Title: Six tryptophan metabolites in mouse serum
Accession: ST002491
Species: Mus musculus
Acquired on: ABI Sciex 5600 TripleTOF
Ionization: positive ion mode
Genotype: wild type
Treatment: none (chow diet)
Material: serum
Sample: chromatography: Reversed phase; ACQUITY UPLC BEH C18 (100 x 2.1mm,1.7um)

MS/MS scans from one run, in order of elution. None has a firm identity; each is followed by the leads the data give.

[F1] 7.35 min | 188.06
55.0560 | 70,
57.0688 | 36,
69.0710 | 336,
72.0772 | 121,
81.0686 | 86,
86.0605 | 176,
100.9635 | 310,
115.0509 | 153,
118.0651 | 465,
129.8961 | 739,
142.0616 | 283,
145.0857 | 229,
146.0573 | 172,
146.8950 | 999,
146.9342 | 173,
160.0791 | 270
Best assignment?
Likely inorganic or metal-containing ion. A better scan would help confirm this. (p = 0.78)

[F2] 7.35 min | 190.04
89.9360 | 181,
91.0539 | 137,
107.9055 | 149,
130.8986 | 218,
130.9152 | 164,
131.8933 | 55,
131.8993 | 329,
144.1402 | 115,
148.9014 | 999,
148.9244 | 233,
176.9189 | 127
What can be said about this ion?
Likely inorganic or metal-containing ion. A better scan would help confirm this. (p = 0.78)

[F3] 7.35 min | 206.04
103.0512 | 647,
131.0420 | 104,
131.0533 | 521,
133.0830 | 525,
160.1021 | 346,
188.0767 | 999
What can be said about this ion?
Likely inorganic or metal-containing ion. A better scan would help confirm this. (p = 0.78)

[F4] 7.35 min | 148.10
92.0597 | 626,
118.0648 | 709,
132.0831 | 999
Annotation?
Likely inorganic or metal-containing ion. A better scan would help confirm this. (p = 0.78)

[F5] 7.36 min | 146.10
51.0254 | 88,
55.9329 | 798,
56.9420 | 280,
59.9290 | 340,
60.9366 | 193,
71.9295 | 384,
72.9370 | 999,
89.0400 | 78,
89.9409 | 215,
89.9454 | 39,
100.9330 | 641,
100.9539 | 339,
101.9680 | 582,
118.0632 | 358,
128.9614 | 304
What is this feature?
Likely inorganic or metal-containing ion. (p = 0.80)

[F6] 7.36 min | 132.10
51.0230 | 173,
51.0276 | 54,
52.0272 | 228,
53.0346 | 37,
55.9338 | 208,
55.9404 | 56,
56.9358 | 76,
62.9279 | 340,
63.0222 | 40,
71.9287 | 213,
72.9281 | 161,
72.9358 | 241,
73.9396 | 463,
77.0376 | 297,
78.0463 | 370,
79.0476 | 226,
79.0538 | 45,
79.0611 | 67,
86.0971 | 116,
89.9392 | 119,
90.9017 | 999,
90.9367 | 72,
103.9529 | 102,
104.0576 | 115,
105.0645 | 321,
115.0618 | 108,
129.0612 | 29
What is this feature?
Not annotated.

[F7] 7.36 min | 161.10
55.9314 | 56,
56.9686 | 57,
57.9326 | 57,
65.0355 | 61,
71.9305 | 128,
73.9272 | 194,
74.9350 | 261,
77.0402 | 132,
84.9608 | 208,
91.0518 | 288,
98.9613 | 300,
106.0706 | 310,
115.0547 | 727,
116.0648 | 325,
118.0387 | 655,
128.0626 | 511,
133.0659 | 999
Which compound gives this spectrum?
Likely inorganic or metal-containing ion. A better scan would help confirm this. (p = 0.78)

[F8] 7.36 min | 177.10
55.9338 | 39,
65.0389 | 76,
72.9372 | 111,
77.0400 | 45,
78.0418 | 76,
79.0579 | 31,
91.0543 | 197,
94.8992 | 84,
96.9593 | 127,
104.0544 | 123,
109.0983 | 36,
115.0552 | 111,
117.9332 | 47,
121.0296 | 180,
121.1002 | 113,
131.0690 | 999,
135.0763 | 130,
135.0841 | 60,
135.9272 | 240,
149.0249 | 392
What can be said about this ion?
Fragments with one fitting formula: 65.0389 C5H5+.

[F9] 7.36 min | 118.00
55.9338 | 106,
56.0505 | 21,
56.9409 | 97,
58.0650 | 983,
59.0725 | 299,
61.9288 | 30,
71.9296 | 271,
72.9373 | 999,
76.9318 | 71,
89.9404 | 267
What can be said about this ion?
Likely inorganic or metal-containing ion. (p = 0.80)

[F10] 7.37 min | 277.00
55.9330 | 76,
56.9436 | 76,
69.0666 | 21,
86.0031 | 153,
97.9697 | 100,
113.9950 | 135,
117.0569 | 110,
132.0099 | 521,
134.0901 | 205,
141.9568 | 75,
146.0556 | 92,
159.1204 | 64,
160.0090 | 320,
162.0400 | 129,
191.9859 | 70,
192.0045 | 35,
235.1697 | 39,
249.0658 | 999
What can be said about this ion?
Likely inorganic or metal-containing ion. A better scan would help confirm this. (p = 0.78)

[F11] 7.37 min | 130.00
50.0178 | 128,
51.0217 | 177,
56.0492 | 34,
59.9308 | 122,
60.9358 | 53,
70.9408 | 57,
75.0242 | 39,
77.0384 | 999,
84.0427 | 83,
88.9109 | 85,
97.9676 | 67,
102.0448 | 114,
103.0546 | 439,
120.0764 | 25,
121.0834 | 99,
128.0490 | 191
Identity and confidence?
Likely inorganic or metal-containing ion. A better scan would help confirm this. (p = 0.78)

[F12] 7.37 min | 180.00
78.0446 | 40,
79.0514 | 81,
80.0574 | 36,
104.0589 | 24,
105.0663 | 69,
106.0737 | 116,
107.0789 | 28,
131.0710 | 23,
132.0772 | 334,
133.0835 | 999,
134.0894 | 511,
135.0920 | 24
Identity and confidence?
Likely inorganic or metal-containing ion. A better scan would help confirm this. (p = 0.78)

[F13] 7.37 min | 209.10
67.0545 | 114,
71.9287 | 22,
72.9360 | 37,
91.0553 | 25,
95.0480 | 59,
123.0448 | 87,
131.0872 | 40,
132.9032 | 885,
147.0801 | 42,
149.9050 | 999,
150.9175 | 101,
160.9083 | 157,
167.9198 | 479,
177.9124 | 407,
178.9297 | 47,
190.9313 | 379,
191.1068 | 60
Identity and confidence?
Likely inorganic or metal-containing ion. (p = 0.80)

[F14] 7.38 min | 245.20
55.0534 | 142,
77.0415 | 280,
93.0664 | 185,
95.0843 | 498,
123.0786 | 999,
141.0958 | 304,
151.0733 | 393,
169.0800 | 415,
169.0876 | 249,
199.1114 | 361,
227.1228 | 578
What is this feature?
Likely inorganic or metal-containing ion. A better scan would help confirm this. (p = 0.78)

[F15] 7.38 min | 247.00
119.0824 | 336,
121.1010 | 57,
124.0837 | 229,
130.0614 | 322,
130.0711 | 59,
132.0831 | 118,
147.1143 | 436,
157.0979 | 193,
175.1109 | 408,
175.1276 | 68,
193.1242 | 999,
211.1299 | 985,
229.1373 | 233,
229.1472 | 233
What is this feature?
Likely inorganic or metal-containing ion. A better scan would help confirm this. (p = 0.78)

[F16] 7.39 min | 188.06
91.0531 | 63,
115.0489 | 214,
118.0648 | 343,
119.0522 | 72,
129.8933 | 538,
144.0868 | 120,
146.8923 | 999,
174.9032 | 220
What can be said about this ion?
Likely inorganic or metal-containing ion. (p = 0.80)
